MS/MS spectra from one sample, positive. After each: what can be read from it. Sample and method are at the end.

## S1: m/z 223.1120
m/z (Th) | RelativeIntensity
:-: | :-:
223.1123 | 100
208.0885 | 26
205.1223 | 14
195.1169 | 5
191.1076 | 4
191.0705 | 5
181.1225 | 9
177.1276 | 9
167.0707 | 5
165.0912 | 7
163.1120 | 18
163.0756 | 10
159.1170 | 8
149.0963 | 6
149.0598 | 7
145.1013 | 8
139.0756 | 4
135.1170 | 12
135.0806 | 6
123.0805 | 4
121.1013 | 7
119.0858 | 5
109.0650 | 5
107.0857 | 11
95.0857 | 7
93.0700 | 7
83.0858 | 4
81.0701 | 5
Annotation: The ion is C16H15O+. Eluted at 442 s.

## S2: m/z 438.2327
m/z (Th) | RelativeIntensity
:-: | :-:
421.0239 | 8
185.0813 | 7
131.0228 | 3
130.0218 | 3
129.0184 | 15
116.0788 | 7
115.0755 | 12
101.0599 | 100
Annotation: By mass alone: 129.0184 C5H5O4+, 115.0755 C6H11O2+, 101.0599 C5H9O2+. Eluted at 470 s.

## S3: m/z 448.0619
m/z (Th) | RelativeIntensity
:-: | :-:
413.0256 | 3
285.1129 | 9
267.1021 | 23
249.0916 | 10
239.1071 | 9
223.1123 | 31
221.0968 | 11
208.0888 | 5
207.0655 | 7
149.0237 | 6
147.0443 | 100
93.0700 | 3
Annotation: Ranked ion formulas (unconfirmed): C21H19ClNO6S+ (score 0.20, explains 100%). Eluted at 477 s.

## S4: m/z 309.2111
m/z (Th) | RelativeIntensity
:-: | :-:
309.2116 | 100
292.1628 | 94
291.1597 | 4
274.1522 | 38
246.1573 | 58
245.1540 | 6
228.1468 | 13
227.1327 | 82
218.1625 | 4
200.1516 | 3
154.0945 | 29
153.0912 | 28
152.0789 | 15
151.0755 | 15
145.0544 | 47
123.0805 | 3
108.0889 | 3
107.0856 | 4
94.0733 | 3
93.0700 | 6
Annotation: Ion formula probably C16H29N4S+. Much of the strong signal is not assigned to this ion. Eluted at 494 s.

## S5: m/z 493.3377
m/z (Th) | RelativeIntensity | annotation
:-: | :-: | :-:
313.2741 | 8 | C19H37O3+ (loss of C6H12O6)
295.2637 | 62 | C19H35O2+ (loss of C6H14O7)
263.2374 | 100 | C18H31O+
245.2268 | 72 | C18H29+
225.1975 | 19 | 
189.1640 | 9 | C14H21+
179.1433 | 8 | C12H19O+
175.1483 | 14 | C13H19+
167.1432 | 9 | C11H19O+
165.1279 | 8 | C11H17O+
163.1485 | 14 | C12H19+
161.1327 | 13 | C12H17+
151.1120 | 8 | C10H15O+
149.1329 | 18 | C11H17+
147.1170 | 13 | C11H15+
135.1171 | 18 | C10H15+
133.1014 | 13 | C10H13+
123.1170 | 15 | C9H15+
121.1013 | 15 | C9H13+
119.0858 | 9 | C9H11+
111.1170 | 15 | C8H15+
109.1014 | 19 | C8H13+
107.0857 | 12 | C8H11+
97.1013 | 29 | C7H13+
95.0857 | 27 | C7H11+
93.0700 | 11 | C7H9+
83.0858 | 23 | C6H11+
81.0701 | 24 | C6H9+
Annotation: Ion formula probably C25H49O9+. Confidence 0.53. Eluted at 513 s.

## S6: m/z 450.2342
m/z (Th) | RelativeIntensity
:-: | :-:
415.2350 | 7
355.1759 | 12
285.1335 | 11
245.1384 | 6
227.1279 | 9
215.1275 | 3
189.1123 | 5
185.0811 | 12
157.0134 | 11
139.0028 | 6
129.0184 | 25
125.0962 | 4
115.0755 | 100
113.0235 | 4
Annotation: Ranked ion formulas (unconfirmed): C20H36NO10+ (score 0.87, explains 95%). If right, neutral C20H32O10, [M+NH4]+. Under C20H36NO10+: fragments: 355.1759 C18H27O7+, 285.1335 C14H21O6+, 245.1384 C12H21O5+, 227.1279 C12H19O4+, 189.1123 C9H17O4+, 185.0811 C9H13O4+, 157.0134 C6H5O5+, 129.0184 C5H5O4+, 115.0755 C6H11O2+. Eluted at 534 s.

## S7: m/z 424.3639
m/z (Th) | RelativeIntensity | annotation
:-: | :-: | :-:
407.3374 | 26 | C22H47O6+ (loss of NH3)
407.0270 | 45 | 
389.2439 | 4 | 
389.1929 | 6 | 
389.0164 | 27 | 
361.2010 | 5 | 
361.0219 | 13 | 
357.1689 | 4 | 
343.0104 | 7 | 
268.9579 | 40 | 
257.2479 | 5 | 
241.1230 | 4 | 
239.1491 | 18 | C10H23O6+ (loss of C12H27N)
223.1130 | 7 | 
195.1200 | 4 | 
177.1125 | 10 | 
151.0970 | 5 | C6H15O4+
133.0861 | 57 | 
121.1013 | 4 | 
111.1170 | 4 | 
105.0701 | 5 | C8H9+
97.1015 | 4 | C7H13+
95.0857 | 6 | C7H11+
95.0492 | 4 | 
93.0701 | 36 | C7H9+
89.0599 | 100 | 
85.1014 | 18 | C6H13+
81.0702 | 5 | C6H9+
Annotation: [M+NH4]+ of C22H46O6; probably Laureth-5, CCCCCCCCCCCCOCCOCCOCCOCCOCCO or a near isomer. Confidence 0.74. Eluted at 540 s.
Structure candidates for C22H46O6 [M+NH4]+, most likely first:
- Laureth-5, CCCCCCCCCCCCOCCOCCOCCOCCOCCO (0.45)
- other (0.55)

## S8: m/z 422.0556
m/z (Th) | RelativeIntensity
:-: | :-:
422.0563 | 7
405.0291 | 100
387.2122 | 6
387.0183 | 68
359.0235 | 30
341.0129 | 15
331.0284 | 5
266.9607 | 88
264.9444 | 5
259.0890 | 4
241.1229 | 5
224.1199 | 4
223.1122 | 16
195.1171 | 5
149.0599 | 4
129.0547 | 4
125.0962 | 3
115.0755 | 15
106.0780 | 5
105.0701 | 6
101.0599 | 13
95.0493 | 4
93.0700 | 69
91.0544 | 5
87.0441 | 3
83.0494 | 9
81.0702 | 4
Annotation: Losses from the precursor: NH3 to 405.0291, H2O + NH3 to 387.0183. By mass alone: 115.0755 C6H11O2+, 105.0701 C8H9+, 101.0599 C5H9O2+, 93.0700 C7H9+, 91.0544 C7H7+, 83.0494 C5H7O+. Ranked ion formulas (unconfirmed): C20H18Cl2NO5+ (score 0.36, explains 94%); C18H16NO9S+ (score 0.12, explains 91%). Eluted at 541 s.

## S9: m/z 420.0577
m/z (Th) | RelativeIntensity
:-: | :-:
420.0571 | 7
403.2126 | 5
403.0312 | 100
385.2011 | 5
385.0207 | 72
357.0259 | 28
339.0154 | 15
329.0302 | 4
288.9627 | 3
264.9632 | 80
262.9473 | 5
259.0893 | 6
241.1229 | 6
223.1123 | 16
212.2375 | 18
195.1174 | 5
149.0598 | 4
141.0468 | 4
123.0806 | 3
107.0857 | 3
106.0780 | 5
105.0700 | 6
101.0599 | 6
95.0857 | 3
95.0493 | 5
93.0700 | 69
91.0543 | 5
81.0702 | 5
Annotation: Losses from the precursor: NH3 to 403.0312, H2O + NH3 to 385.0207. By mass alone: 105.0700 C8H9+, 101.0599 C5H9O2+, 93.0700 C7H9+, 91.0543 C7H7+, 81.0702 C6H9+. Ranked ion formulas (unconfirmed): C19H18NO6S2+ (score 0.28, explains 86%). Eluted at 542 s.

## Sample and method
Source given for the study: environmental samples
MS platform: Q Exactive
Study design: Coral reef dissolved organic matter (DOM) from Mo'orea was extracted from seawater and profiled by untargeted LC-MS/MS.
Setting: coral reef, Mo'orea
Material: seawater DOM (PPL extract)
Method: Q Exactive LC-MS/MS, PPL extract
Project: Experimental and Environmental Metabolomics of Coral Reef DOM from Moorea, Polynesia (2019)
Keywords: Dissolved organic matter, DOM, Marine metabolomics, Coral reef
